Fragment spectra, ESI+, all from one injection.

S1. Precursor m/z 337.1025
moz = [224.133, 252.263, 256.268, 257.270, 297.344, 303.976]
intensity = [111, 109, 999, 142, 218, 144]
Ion formula probably C27H13+. Possibly formed in the source. Much of the strong signal is not assigned to this ion. RT 9.8 min.

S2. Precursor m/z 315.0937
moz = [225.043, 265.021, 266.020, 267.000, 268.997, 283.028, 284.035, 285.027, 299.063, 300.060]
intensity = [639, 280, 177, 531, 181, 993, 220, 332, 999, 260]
Likely siloxane background ion. RT 8.0 min.

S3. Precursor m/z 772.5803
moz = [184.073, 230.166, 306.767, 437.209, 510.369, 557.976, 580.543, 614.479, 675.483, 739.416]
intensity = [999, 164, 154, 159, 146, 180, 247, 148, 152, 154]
Ion formula probably C43H83NO8P+. This scan alone may not settle the call. RT 8.0 min.

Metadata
Acquired on: maXis
Run type: blank
Method: C18 reversed phase, ESI, maXis Q-TOF
Dataset: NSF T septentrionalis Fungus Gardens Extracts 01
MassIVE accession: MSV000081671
